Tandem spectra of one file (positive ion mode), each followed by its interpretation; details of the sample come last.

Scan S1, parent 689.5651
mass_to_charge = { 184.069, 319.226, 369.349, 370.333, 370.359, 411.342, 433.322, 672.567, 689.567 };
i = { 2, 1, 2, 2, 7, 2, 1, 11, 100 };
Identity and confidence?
Best ion formula, uncertain: C41H78NaO6+. Observed at 555 s.

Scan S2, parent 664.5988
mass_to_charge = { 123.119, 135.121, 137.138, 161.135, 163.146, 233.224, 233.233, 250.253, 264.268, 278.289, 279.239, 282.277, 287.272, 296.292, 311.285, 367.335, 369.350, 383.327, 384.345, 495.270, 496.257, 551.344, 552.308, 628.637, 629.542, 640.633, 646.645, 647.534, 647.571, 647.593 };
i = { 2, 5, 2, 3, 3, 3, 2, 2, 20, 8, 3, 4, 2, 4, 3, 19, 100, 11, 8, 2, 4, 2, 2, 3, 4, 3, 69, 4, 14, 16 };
ann = ["", "", "", "", "", "", "", "", "C18H34N+", "", "", "", "", "", "", "C27H43+", "C27H45+", "", "", "", "", "", "", "", "", "", "", "", "", ""]
Identity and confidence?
Ion formula C45H78NO2+; adduct and structure open. Class: Steroids and steroid derivatives. A better scan would help confirm this. Observed at 558 s.

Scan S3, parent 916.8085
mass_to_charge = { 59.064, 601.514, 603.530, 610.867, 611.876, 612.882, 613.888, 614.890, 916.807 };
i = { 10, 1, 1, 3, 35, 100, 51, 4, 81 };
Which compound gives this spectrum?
Best ion formula, uncertain: C58H108NO6+. What was isolated is the M+2 isotope of that ion. Observed at 630 s.

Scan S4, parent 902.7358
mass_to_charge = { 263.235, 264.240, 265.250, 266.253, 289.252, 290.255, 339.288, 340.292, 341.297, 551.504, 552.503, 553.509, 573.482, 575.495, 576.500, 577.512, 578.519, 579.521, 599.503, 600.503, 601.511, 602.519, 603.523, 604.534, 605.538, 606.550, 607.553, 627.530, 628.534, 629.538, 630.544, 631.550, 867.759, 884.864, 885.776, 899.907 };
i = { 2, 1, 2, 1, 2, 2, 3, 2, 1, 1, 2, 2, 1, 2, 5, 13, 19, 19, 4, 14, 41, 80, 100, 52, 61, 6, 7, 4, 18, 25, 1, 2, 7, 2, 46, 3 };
ann = ["", "", "", "", "", "", "", "", "", "", "", "", "", "", "C36H66NO4+", "", "", "", "C39H67O4+", "C38H66NO4+", "C38H67NO4+•", "", "", "C38H70NO4+", "C35H73O7+", "", "", "", "C40H70NO4+", "C37H73O7+", "", "", "", "", "", ""]
Which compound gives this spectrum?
Best ion formula, uncertain: C55H100NO8+. Observed at 632 s.

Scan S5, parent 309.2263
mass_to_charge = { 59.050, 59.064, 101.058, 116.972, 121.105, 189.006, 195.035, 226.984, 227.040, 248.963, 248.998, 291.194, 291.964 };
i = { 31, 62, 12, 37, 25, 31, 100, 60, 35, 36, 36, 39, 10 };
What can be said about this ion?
Best ion formula, uncertain: C15H33O6+. The call may need more than this one scan. Observed at 1054 s.

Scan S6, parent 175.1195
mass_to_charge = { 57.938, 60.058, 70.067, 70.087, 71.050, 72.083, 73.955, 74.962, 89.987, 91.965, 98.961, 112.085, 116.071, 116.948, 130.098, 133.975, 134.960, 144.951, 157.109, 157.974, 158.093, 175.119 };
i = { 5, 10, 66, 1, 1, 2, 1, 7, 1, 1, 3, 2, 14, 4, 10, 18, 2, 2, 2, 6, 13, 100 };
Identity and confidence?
Losses from the precursor: NH3 to 158.093. Small ions: 116.071 C5H10NO2+. Formula: undetermined. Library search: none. Observed at 1078 s.

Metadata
Organism or sample type: Homo sapiens
Time: 3 months
Treatment: aromatase inhibitor therapy
Material: serum
Method: positive mode
Clinical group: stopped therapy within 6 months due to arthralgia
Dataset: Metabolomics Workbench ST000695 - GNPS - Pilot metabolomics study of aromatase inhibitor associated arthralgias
